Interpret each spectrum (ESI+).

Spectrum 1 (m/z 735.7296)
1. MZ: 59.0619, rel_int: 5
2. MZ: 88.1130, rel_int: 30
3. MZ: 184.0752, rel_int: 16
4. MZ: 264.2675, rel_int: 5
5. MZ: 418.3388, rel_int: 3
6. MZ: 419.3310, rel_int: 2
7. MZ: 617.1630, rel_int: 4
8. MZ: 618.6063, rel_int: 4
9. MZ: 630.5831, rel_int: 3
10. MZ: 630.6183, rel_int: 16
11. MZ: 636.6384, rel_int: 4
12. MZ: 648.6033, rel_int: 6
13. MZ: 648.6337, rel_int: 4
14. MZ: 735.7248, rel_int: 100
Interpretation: Tentative formulas, best first: C47H95N2O3+ (score 0.19, explains 51%). Fragments with one fitting formula: 88.1130 C5H14N+. tR 516 s.

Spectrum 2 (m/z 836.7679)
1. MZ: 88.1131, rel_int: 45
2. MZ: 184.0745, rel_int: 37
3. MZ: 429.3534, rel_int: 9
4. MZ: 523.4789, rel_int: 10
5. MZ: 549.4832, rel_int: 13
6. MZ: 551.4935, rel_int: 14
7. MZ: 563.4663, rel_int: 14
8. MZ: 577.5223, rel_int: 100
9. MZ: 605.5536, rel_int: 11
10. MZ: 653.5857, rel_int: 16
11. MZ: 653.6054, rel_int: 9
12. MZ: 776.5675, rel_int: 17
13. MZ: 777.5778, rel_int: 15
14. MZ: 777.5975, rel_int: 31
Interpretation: Fragments with one fitting formula: 88.1131 C5H14N+. tR 590 s.

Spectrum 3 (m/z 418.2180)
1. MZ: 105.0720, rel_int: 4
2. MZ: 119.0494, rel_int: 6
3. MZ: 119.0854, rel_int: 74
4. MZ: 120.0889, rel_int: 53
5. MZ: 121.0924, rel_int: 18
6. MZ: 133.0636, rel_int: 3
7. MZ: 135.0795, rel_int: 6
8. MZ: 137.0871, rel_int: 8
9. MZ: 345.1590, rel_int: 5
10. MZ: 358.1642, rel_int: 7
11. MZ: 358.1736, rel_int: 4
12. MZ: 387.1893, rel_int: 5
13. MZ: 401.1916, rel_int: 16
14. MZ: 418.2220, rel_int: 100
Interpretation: Mass differences fit NH3 to 401.1916. Fragments with one fitting formula: 119.0854 C9H11+. tR 37 s.

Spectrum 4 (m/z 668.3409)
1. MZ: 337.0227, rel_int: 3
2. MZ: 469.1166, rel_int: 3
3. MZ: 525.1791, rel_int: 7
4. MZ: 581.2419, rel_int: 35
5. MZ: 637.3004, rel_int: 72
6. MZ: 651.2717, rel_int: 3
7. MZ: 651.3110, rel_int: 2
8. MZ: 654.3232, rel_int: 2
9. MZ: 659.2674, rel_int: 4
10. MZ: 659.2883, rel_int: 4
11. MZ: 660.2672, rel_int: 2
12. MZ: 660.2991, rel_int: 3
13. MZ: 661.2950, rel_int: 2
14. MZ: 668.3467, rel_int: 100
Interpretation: Tentative formulas, best first: C37H50NO10+ (score 0.23, explains 63%). Mass differences fit CH5N to 637.3004. tR 157 s.

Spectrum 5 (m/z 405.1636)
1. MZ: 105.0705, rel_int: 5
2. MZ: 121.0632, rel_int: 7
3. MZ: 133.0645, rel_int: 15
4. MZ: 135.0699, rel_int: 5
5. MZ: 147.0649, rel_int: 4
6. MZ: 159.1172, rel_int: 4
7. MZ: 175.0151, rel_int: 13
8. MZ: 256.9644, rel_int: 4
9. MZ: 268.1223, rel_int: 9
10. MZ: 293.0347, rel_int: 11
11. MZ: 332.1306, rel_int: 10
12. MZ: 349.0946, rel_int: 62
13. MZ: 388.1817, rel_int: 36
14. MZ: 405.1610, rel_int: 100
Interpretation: Fragments with one fitting formula: 159.1172 C12H15+, 105.0705 C8H9+. tR 59 s.

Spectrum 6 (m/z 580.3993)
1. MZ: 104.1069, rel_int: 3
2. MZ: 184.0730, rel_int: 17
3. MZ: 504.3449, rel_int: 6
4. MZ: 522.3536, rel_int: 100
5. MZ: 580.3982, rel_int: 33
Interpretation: Tentative formulas, best first: C36H54NO5+ (score 0.21, explains 100%). tR 111 s.

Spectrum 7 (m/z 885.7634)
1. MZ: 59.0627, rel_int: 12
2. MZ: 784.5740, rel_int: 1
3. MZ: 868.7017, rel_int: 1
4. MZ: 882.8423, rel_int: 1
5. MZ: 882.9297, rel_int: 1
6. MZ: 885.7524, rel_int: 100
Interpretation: Composition C55H101N2O6+; not identified further. Another ion of the same compound would help confirm this. tR 596 s.

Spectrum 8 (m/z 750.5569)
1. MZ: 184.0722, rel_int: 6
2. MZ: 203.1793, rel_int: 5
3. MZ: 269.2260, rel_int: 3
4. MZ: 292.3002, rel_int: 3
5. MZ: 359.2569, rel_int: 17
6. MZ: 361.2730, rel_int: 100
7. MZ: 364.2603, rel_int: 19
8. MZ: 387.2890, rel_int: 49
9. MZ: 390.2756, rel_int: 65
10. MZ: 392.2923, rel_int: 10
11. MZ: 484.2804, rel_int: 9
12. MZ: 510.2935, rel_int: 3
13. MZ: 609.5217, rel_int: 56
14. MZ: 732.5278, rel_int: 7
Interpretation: Assigned ions: 609.5217 C34H74O6P+, 387.2890 C25H39O3+, 361.2730 C23H37O3+, 359.2569 C23H35O3+. Tentative composition C40H81NO9P+. Confidence 0.73. tR 423 s.

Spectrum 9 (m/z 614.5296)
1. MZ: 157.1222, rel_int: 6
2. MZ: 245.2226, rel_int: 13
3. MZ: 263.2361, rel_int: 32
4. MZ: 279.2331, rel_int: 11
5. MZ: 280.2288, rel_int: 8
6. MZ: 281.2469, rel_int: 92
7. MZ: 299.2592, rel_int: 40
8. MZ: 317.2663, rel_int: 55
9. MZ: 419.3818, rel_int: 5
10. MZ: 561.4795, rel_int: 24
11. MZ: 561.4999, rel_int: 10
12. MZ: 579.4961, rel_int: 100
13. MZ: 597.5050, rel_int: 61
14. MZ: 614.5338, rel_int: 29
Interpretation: Ion C36H72NO6+, likely [M+NH4]+ of C36H68O6; structure open. Confidence 0.89. tR 160 s.

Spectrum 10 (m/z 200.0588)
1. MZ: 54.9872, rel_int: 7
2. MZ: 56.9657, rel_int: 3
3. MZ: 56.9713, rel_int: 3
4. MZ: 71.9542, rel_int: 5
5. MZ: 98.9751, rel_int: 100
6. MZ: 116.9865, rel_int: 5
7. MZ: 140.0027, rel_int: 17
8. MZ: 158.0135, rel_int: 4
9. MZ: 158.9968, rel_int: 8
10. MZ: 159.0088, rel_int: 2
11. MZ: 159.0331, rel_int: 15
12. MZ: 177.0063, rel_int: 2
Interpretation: Probably not a sample metabolite as such: calcium adduct ion, CaC7H14NO3+. Confidence 0.58. tR 319 s.

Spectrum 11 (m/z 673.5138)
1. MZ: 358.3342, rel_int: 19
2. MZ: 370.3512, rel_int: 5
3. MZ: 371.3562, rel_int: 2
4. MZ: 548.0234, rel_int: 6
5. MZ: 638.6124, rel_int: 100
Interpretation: Likely inorganic or metal-containing ion. Confidence 0.80. tR 554 s.

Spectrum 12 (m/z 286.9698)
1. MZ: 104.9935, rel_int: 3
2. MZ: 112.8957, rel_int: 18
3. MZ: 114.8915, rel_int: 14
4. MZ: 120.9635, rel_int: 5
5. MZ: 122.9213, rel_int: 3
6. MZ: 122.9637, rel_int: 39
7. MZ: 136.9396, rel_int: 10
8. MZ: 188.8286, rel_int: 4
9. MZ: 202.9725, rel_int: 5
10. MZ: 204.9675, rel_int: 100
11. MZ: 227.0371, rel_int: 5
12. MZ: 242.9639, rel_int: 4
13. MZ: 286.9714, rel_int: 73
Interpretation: Likely inorganic or metal-containing ion. Confidence 0.80. tR 24 s.

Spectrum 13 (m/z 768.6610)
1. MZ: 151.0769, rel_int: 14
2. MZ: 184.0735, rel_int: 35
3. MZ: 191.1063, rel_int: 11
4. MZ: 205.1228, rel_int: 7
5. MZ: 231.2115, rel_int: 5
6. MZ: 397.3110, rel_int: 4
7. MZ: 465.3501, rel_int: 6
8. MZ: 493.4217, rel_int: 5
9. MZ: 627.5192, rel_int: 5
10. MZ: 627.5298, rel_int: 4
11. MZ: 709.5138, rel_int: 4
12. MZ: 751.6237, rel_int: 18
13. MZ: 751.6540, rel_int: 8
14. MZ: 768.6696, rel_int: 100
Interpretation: No confident match or formula. tR 573 s.

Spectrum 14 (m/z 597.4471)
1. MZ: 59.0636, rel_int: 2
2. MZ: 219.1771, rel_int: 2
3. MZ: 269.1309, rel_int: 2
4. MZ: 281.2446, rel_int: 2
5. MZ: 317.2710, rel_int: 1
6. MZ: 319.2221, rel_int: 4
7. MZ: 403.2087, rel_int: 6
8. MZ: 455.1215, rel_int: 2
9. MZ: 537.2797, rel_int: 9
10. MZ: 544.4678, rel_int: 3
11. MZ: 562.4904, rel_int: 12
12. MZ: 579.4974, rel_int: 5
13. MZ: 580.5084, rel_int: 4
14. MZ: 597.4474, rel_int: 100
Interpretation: Composition C36H62NaO5+; not identified further. Another ion of the same compound would help confirm this. tR 184 s.

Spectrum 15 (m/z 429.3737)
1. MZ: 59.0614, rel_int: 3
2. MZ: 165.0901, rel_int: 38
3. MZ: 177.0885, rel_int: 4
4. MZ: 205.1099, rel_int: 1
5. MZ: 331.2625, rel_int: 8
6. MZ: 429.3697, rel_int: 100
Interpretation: Tentative formulas, best first: C29H49O2+ (score 0.21, explains 64%). Fragments with one fitting formula: 59.0614 C2H7N2+. tR 572 s.

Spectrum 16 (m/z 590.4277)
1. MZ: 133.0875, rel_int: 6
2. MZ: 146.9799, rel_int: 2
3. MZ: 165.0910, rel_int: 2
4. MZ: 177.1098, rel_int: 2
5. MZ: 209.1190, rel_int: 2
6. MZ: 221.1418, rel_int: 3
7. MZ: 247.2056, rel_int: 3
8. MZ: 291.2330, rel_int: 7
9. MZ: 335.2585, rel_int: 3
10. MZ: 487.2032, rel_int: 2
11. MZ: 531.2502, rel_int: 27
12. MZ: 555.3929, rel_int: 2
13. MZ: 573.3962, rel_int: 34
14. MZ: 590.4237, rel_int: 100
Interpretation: Peaks explained: 573.3962 C31H57O9+, 555.3929 C31H55O8+, 291.2330 C19H31O2+, 247.2056 C17H27O+, 165.0910 C10H13O2+. [M+NH4]+ of C31H56O9; best candidate, uncertain: CCCCCCCCCc1ccc(OCCOCCOCCOCCOCCOCCOCCOCCO)cc1. Confidence 0.59. tR 84 s.
Possible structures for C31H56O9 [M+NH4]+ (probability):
CCCCCCCCCc1ccc(OCCOCCOCCOCCOCCOCCOCCOCCO)cc1 (59%)
CCCCC(CCCC)c1ccc(OCCOCCOCCOCCOCCOCCOCCOCCO)cc1 (3%)
none of these (38%)

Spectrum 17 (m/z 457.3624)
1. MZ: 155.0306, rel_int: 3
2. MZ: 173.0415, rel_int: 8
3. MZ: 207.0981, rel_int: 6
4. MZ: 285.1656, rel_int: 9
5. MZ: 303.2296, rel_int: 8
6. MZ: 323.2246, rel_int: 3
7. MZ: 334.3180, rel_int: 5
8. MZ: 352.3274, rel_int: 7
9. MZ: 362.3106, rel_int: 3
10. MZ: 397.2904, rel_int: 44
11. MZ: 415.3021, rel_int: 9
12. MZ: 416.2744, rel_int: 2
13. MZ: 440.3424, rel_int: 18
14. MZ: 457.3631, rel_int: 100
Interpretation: Tentative composition C28H50NaO3+. Another ion of the same compound would help confirm this. tR 238 s.

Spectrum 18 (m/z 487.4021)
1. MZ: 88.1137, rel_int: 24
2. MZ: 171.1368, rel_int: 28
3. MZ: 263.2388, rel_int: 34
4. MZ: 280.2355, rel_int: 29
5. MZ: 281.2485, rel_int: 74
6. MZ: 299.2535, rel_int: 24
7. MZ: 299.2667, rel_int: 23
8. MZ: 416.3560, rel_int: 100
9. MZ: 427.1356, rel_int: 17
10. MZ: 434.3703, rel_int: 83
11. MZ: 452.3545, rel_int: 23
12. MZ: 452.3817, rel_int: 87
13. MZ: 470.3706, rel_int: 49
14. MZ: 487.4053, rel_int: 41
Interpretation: Not annotated. tR 66 s.

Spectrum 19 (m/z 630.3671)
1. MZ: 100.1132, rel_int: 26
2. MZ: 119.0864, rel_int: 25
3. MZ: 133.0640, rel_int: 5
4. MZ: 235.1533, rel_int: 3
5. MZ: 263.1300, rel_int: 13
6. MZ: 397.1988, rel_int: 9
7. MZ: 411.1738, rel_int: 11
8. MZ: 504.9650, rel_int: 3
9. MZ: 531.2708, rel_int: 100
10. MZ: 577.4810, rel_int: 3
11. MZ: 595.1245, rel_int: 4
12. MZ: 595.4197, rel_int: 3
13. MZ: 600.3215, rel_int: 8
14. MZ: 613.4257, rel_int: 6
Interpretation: Fragments with one fitting formula: 119.0864 C9H11+, 100.1132 C6H14N+. tR 171 s.

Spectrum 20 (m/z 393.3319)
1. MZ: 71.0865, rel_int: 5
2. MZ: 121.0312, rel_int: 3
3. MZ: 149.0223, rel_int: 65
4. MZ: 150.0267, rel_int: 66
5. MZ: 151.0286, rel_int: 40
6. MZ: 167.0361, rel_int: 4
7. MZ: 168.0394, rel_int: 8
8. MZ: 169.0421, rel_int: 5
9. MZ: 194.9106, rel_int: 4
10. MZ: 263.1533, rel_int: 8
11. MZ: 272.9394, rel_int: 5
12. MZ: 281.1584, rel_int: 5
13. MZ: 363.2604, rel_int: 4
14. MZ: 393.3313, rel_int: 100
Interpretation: Fragments with one fitting formula: 168.0394 C6H6N3O3+, 71.0865 C5H11+. tR 309 s.

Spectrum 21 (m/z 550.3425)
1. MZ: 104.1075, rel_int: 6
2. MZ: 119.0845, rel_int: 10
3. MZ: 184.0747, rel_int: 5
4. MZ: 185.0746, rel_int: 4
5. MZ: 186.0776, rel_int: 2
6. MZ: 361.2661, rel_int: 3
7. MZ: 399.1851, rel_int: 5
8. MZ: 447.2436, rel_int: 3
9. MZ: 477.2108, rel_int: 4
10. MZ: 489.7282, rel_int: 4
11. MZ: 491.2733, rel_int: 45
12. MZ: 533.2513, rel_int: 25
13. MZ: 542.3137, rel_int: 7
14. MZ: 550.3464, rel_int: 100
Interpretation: Mass differences fit C3H9N to 491.2733. Fragments with one fitting formula: 104.1075 C5H14NO+. tR 84 s.

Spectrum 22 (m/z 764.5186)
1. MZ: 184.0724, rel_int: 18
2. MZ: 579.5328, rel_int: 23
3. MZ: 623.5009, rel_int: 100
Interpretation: Composition C43H75NO8P+; not identified further. A better scan would help confirm this. tR 378 s.

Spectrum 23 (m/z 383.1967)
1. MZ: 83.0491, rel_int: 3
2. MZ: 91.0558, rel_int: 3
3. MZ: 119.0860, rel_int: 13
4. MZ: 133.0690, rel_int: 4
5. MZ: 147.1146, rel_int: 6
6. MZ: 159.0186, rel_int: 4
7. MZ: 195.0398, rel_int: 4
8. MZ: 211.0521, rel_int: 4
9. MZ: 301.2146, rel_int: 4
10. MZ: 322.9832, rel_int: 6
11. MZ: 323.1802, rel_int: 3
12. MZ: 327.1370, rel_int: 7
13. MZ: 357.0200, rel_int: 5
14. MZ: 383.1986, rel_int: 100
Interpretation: Mass differences fit C4H8 to 327.1370. Fragments with one fitting formula: 119.0860 C9H11+. tR 139 s.

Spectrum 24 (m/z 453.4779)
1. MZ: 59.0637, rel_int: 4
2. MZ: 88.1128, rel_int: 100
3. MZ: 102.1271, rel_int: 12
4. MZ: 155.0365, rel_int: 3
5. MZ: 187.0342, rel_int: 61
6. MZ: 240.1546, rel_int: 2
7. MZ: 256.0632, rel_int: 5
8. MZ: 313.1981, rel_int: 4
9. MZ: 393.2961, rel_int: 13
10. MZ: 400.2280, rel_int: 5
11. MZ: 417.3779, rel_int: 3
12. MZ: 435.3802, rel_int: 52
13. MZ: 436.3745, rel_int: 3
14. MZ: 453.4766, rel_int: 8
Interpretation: Fragments with one fitting formula: 102.1271 C6H16N+, 88.1128 C5H14N+. tR 325 s.

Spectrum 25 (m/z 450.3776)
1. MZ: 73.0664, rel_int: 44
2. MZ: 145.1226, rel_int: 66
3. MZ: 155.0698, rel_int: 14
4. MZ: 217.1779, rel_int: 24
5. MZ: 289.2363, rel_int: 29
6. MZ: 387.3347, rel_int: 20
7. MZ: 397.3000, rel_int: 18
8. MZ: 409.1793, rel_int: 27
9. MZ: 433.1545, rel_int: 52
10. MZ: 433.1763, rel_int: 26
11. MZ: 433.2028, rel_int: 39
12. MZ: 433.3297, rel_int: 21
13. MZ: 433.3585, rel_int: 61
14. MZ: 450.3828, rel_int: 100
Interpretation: Composition C24H52NO6+; not identified further. A better scan would help confirm this. tR 81 s.

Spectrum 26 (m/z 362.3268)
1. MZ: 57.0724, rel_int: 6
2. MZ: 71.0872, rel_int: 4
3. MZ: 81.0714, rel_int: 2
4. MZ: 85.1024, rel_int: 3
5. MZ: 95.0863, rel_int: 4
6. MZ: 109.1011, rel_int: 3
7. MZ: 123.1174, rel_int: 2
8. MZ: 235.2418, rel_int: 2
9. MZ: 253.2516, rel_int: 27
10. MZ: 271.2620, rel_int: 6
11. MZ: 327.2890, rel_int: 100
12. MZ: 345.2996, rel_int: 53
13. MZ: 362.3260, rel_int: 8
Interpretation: Assigned ions: 345.2996 C20H41O4+, 327.2890 C20H39O3+. Likely the lipid MG 17:0 (C20H40O4, [M+NH4]+). Confidence 0.83. tR 188 s.

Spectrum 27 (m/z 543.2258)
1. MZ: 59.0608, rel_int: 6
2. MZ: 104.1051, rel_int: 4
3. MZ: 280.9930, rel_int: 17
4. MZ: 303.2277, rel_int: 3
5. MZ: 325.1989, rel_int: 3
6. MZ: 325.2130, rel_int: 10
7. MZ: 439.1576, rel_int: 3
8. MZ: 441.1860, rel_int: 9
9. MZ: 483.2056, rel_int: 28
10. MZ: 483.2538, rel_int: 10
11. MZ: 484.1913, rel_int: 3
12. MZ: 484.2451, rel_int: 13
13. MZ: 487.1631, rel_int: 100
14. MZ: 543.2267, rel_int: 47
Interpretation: Mass differences fit C4H8 to 487.1631, C2H4O2 to 483.2056. Fragments with one fitting formula: 59.0608 C2H7N2+. tR 117 s.

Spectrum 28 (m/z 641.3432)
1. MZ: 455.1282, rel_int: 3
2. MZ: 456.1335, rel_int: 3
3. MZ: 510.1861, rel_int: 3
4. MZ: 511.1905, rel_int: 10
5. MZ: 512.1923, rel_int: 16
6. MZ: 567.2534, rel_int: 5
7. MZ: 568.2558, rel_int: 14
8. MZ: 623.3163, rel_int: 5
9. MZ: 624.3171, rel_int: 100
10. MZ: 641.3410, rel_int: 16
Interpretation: Mass differences fit NH3 to 624.3171. tR 284 s.

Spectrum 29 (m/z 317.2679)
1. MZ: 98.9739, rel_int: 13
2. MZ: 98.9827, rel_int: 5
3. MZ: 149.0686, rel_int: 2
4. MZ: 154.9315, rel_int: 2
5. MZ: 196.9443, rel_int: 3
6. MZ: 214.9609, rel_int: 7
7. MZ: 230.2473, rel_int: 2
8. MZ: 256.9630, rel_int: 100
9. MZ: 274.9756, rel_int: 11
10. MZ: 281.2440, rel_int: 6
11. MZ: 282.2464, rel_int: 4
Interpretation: Ion C18H37O4+, likely [M+H]+ of C18H36O4; structure open. Some main peaks are unassigned, so the spectrum may be mixed. tR 185 s.

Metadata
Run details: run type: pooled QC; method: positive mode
Title: Metabolomics Workbench ST000669 - GNPS - Characterization of Retinal Exudates in Coats Disease - lipid profile
Repository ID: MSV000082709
